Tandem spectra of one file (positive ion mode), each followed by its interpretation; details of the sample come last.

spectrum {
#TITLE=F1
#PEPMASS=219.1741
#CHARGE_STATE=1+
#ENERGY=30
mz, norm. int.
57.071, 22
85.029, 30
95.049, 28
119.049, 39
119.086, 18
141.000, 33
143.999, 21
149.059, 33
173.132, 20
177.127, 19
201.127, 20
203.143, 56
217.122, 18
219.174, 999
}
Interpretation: Best ion formula, uncertain: C15H23O+. Retention time: 3.2 min.
Peak assignments: 57.071: C4H9+ (C11H14O lost) | 95.049: C6H7O+ (C9H16 lost) | 119.049: C8H7O+ (C7H16 lost) | 119.086: C9H11+ (C6H12O lost) | 173.132: C13H17+ (C2H6O lost) | 177.127: C12H17O+ (C3H6 lost) | 203.143: C14H19O+ (CH4 lost) | 219.174: precursor

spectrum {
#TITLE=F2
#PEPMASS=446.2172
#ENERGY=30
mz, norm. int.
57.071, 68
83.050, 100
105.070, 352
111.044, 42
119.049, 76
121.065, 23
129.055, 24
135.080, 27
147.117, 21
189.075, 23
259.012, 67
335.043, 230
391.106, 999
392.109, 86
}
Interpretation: Low-mass fragments fit 105.070 C8H9+, 83.050 C5H7O+. Formula: undetermined. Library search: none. The spectrum may be mixed. Retention time: 3.3 min.

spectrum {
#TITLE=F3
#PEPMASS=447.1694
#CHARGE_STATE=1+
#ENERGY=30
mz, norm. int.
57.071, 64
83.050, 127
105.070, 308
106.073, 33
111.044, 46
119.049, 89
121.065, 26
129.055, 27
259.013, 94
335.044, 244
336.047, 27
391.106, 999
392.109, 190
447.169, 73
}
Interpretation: Low-mass fragments fit 105.070 C8H9+, 83.050 C5H7O+. Formula: undetermined. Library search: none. Retention time: 3.3 min.

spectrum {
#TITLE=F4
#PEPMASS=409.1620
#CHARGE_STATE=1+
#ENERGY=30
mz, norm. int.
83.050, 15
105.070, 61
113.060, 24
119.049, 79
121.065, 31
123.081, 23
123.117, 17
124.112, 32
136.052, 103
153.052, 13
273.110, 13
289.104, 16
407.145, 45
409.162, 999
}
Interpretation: Best ion formula, uncertain: C22H26NaO6+. Retention time: 3.1 min.
Peak assignments: 83.050: C5H7O+ | 105.070: C8H9+ | 113.060: C6H9O2+ | 119.049: C8H7O+ | 121.065: C8H9O+ | 123.081: C8H11O+ | 136.052: C8H8O2+• | 153.052: C6H10NaO3+ | 273.110: C14H18NaO4+ (C8H8O2 lost) | 289.104: C14H18NaO5+ (C8H8O lost) | 409.162: precursor

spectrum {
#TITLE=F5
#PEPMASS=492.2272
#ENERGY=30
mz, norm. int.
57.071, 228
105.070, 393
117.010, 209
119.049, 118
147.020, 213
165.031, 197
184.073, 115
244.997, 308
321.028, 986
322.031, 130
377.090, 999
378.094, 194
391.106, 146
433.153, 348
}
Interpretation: Low-mass fragments fit 105.070 C8H9+. Formula: undetermined. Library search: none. Retention time: 3.2 min.

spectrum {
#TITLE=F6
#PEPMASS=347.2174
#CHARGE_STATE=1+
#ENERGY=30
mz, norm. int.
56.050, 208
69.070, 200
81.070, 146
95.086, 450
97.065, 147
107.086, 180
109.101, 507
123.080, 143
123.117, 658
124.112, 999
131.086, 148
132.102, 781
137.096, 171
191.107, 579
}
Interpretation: Formula candidates: C16H31N2O6+ (88% of fragment height). The first would be C16H30N2O6 as [M+H]+. If C16H31N2O6+: assigned ions: 137.096 C9H13O+, 132.102 C6H14NO2+, 131.086 C10H11+, 124.112 C8H14N+, 123.080 C8H11O+, 109.101 C8H13+, 107.086 C8H11+, 97.065 C6H9O+, 95.086 C7H11+, 81.070 C6H9+, 69.070 C5H9+, 56.050 C3H6N+. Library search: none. Retention time: 3.2 min.

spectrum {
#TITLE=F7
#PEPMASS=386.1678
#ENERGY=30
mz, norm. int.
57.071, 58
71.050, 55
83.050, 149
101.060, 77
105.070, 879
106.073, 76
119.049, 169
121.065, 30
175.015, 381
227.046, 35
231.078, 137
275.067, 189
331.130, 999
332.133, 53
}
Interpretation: Low-mass fragments fit 105.070 C8H9+, 101.060 C5H9O2+, 83.050 C5H7O+, 71.050 C4H7O+. Formula: undetermined. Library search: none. The spectrum may be mixed. Retention time: 3.1 min.

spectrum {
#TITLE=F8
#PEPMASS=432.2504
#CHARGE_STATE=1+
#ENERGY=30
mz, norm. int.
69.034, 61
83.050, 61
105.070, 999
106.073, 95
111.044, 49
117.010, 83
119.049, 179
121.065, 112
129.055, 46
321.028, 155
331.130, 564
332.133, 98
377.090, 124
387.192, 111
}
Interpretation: Low-mass fragments fit 121.065 C8H9O+, 105.070 C8H9+, 83.050 C5H7O+, 69.034 C4H5O+. Formula: undetermined. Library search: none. The spectrum may be mixed. Retention time: 3.1 min.

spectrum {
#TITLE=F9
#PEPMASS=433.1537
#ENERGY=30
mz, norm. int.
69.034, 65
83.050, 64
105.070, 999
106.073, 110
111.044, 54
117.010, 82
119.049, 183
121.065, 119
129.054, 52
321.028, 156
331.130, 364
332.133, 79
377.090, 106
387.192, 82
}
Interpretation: Low-mass fragments fit 129.054 C6H9O3+, 121.065 C8H9O+, 111.044 C6H7O2+, 105.070 C8H9+, 83.050 C5H7O+, 69.034 C4H5O+. Formula: undetermined. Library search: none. The spectrum may be mixed. Retention time: 3.2 min.

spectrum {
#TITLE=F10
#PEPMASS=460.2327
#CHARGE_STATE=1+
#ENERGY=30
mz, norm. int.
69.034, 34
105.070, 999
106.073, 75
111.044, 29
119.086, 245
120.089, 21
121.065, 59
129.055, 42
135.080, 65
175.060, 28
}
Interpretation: Low-mass fragments fit 121.065 C8H9O+, 119.086 C9H11+, 105.070 C8H9+. Formula: undetermined. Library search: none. Retention time: 3.2 min.

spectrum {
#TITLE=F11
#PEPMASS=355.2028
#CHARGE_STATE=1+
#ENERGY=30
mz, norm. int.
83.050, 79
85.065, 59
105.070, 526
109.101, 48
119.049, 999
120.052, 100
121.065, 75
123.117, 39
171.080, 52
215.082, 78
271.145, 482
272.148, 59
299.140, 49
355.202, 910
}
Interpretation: Low-mass fragments fit 121.065 C8H9O+, 105.070 C8H9+, 85.065 C5H9O+, 83.050 C5H7O+. Formula candidates: C21H27N2O3+ (88% of fragment height). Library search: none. Retention time: 3.2 min.

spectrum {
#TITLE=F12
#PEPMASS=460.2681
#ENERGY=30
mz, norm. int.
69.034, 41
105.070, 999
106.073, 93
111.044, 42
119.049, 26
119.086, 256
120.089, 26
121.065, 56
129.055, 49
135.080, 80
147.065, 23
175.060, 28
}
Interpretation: Low-mass fragments fit 121.065 C8H9O+, 119.086 C9H11+, 105.070 C8H9+. Formula: undetermined. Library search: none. The spectrum may be mixed. Retention time: 3.2 min.

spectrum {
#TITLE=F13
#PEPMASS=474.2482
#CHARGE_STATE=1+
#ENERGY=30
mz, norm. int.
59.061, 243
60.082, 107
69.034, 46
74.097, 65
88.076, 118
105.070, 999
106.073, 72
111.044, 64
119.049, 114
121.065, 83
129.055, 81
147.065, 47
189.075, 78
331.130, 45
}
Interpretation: Best ion formula, uncertain: C26H36NO7+. Retention time: 3.2 min.
Peak assignments: 69.034: C4H5O+ | 105.070: C8H9+ | 111.044: C6H7O2+ | 119.049: C8H7O+ | 121.065: C8H9O+ | 129.055: C6H9O3+ | 147.065: C6H11O4+ | 189.075: C8H13O5+

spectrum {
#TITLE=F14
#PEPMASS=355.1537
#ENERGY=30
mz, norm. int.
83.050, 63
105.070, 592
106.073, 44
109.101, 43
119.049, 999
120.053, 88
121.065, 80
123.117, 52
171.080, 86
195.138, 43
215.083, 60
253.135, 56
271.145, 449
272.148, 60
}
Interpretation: Best ion formula, uncertain: C21H23O5+. May be an in-source fragment. The spectrum may be mixed. Retention time: 3.1 min.
Peak assignments: 83.050: C5H7O+ | 105.070: C8H9+ | 109.101: C8H13+ | 119.049: C8H7O+ | 121.065: C8H9O+ | 171.080: C12H11O+ (C9H12O4 lost)

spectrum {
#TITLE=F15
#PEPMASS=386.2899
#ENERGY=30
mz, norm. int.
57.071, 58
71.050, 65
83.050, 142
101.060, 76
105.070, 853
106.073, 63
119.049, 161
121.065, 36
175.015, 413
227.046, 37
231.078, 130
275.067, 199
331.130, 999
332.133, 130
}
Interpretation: Low-mass fragments fit 105.070 C8H9+, 101.060 C5H9O2+, 83.050 C5H7O+, 71.050 C4H7O+. Formula: undetermined. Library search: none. Retention time: 3.1 min.

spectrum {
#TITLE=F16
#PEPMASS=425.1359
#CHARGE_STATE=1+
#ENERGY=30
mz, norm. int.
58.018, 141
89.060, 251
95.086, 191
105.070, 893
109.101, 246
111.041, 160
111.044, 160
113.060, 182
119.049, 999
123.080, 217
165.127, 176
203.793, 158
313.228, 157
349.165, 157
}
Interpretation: [M+K]+ of C22H26O6; a weak lead is Cc1ccc(C2OC3COC(c4ccc(C)cc4)OC3C(C(O)CO)O2)cc1 or something close to it. Another ion of the same compound would help confirm this. Retention time: 3.3 min.
Peak assignments: 95.086: C7H11+ | 105.070: C8H9+ | 109.101: C8H13+ | 111.044: C6H7O2+ | 113.060: C6H9O2+ | 119.049: C8H7O+ | 123.080: C8H11O+ | 165.127: C11H17O+ | 349.165: C19H25O6+ (C3HK lost)

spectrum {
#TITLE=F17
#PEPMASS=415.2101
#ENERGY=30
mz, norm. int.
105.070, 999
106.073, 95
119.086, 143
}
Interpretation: C24H31O6+; most likely C24H30O6 as [M+H]+. No structure assigned. The spectrum may be mixed. Retention time: 3.2 min.
Chance of each structure for C24H30O6 [M+H]+: Dimethyldibenzylidene sorbitol, Cc1ccc(C2OC3COC(c4ccc(C)c(C)c4)OC3C(C(O)CO)O2)cc1C: 9% | Cc1ccc(C2OC3COC(c4ccc(C)cc4C)OC3C(C(O)CO)O2)c(C)c1: 5% | Cc1ccc(C2OCC3OC(c4ccc(C(C)C)cc4)OC(C(O)CO)C3O2)cc1 (in silico): 3% | something else: 83%
Peak assignments: 105.070: C8H9+ | 119.086: C9H11+

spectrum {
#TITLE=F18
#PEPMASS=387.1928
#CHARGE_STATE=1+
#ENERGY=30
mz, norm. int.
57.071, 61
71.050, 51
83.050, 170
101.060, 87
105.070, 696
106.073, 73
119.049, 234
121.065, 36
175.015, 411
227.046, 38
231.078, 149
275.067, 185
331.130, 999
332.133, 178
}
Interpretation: Low-mass fragments fit 105.070 C8H9+, 101.060 C5H9O2+, 83.050 C5H7O+, 71.050 C4H7O+. Formula: undetermined. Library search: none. Retention time: 3.3 min.

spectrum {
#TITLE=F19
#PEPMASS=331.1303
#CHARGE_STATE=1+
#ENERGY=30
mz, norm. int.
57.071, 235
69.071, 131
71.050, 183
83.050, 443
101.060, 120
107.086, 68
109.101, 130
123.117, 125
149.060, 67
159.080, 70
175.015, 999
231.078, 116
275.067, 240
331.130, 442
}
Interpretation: Best ion formula, uncertain: C20H20NaO3+. Another ion of the same compound would help confirm this. Retention time: 3.3 min.
Peak assignments: 57.071: C4H9+ | 69.071: C5H9+ | 71.050: C4H7O+ | 83.050: C5H7O+ | 101.060: C5H9O2+ | 107.086: C8H11+ | 109.101: C8H13+ | 149.060: C9H9O2+ (C11H11NaO lost) | 159.080: C11H11O+ (C9H9NaO2 lost) | 231.078: C15H12NaO+ (C5H8O2 lost) | 331.130: precursor

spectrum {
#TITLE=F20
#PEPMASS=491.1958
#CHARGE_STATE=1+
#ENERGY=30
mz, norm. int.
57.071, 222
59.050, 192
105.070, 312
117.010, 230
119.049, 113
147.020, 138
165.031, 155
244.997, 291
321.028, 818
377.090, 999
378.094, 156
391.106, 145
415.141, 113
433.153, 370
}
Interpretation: Low-mass fragments fit 105.070 C8H9+. Formula: undetermined. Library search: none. Retention time: 3.2 min.

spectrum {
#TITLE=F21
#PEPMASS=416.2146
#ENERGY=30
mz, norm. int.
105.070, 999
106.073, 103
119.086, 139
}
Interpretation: C24H31O6+; most likely C24H30O6 as [M+H]+. No structure assigned. The selected precursor is its M+1 isotope peak. The spectrum may be mixed. Retention time: 3.2 min.

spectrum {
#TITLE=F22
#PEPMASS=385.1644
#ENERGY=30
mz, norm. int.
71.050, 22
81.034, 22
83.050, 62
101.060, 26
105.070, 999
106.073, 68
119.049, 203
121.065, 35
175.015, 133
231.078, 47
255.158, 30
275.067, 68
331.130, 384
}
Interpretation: Low-mass fragments fit 105.070 C8H9+, 83.050 C5H7O+. Formula: undetermined. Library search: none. Retention time: 3.2 min.

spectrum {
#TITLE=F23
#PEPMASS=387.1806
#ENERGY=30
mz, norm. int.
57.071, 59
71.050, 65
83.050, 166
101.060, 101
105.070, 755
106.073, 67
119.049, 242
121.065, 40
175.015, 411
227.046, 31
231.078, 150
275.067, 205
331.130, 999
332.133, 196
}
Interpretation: Best ion formula, uncertain: C22H27O6+. The spectrum may be mixed. Retention time: 3.3 min.

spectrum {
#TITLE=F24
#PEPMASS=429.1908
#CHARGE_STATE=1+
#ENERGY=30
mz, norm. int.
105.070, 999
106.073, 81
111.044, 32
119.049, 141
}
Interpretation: Best ion formula, uncertain: C24H29O7+. Retention time: 3.2 min.
Peak assignments: 105.070: C8H9+ | 119.049: C8H7O+

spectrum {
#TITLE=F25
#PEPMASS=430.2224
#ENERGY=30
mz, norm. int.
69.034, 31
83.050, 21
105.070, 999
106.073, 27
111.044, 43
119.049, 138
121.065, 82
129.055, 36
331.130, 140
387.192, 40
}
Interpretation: Low-mass fragments fit 121.065 C8H9O+, 105.070 C8H9+. Formula: undetermined. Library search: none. Retention time: 3.2 min.

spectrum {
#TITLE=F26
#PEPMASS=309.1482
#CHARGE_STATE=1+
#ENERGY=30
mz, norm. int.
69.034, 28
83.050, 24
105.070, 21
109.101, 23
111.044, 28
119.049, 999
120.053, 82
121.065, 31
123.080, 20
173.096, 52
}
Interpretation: Best ion formula, uncertain: C20H21O3+. Retention time: 3.3 min.
Peak assignments: 119.049: C8H7O+ (C12H14O2 lost) | 173.096: C12H13O+ (C8H8O2 lost)

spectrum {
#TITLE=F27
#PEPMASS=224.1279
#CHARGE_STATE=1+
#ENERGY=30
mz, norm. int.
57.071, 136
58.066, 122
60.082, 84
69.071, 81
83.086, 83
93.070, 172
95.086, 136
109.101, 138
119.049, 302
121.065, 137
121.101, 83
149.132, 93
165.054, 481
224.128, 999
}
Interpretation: Best ion formula, uncertain: C12H18NO3+. Retention time: 3.3 min.
Peak assignments: 57.071: C4H9+ (C8H9NO3 lost) | 58.066: C3H8N+ (C9H10O3 lost) | 60.082: C3H10N+ (C9H8O3 lost) | 69.071: C5H9+ (C7H9NO3 lost) | 83.086: C6H11+ (C6H7NO3 lost) | 93.070: C7H9+ (C5H9NO3 lost) | 95.086: C7H11+ (C5H7NO3 lost) | 109.101: C8H13+ (C4H5NO3 lost) | 119.049: C8H7O+ (C4H11NO2 lost) | 121.065: C8H9O+ (C4H9NO2 lost) | 121.101: C9H13+ (C3H5NO3 lost) | 149.132: C11H17+ (CHNO3 lost) | 165.054: C9H9O3+ (C3H9N lost) | 224.128: precursor

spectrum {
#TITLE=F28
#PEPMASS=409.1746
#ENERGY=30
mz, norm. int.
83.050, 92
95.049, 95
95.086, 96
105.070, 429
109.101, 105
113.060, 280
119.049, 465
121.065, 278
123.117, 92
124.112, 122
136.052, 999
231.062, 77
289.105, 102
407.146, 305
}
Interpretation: Low-mass fragments fit 124.112 C8H14N+, 121.065 C8H9O+, 113.060 C6H9O2+, 109.101 C8H13+, 105.070 C8H9+, 95.086 C7H11+, 95.049 C6H7O+, 83.050 C5H7O+. Formula: undetermined. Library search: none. The spectrum may be mixed. Retention time: 3.2 min.

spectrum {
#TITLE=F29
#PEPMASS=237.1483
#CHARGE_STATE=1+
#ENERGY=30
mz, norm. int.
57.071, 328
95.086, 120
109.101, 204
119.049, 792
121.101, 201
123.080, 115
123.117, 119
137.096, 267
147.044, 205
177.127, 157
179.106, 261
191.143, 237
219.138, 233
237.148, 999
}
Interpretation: C14H21O3+; most likely C14H20O3 as [M+H]+. No structure assigned. Retention time: 3.2 min.
Peak assignments: 57.071: C4H9+ (C10H12O3 lost) | 95.086: C7H11+ (C7H10O3 lost) | 109.101: C8H13+ (C6H8O3 lost) | 119.049: C8H7O+ (C6H14O2 lost) | 121.101: C9H13+ (C5H8O3 lost) | 123.080: C8H11O+ (C6H10O2 lost) | 137.096: C9H13O+ (C5H8O2 lost) | 177.127: C12H17O+ (C2H4O2 lost) | 179.106: C11H15O2+ (C3H6O lost) | 191.143: C13H19O+ (CH2O2 lost) | 219.138: C14H19O2+ (H2O lost) | 237.148: precursor

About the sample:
Source: Cricetulus griseus
Mass spectrometer: Thermo Q Exactive Orbitrap
This injection: material: Golgi membrane from CHO cells; extract: acidified chloroform/methanol (1:2); Golgi membrane sample; chromatography: Reversed phase; ACQUITY BEH C8 column (2.1 × 100 mm, 1.7 µm)
Study: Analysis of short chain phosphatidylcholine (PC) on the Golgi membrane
